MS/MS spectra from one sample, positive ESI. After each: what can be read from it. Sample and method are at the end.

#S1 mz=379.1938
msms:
  347.167: 1000  # C21H20FN4+
  348.171: 191
  349.173: 24
  379.194: 900  # C22H24FN4O+ precursor
Ion formula probably C22H24FN4O+. Confidence 0.56. RT 2.0 min.

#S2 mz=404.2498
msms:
  85.029: 279  # C4H5O2+
  87.045: 1000  # C4H7O2+
  89.060: 204  # C4H9O2+
  113.060: 112  # C6H9O2+
  123.117: 501  # C9H15+
  131.070: 155  # C6H11O3+
  133.086: 139
  147.117: 69  # C11H15+
  175.096: 118  # C8H15O4+
  189.127: 118  # C13H17O+
  207.138: 375  # C13H19O2+
  225.148: 82  # C13H21O3+
  303.086: 78
  351.201: 69  # C16H31O8+
Ion formula probably C16H38NO10+. This ion alone may not settle the call. Confidence 0.83. RT 2.0 min.

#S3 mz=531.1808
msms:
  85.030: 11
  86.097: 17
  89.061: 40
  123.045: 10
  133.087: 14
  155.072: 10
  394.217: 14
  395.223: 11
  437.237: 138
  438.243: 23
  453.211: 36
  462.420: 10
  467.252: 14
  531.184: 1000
Fragments with one fitting formula: 86.097 C5H12N+. RT 2.0 min.

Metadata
Source: Homo sapiens
Mass spectrometer: Q Exactive
Preparation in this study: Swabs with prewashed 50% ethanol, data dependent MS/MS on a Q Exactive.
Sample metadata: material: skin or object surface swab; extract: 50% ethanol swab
Data set: MS Group 4 Person 4.1 through 4.4
Accession: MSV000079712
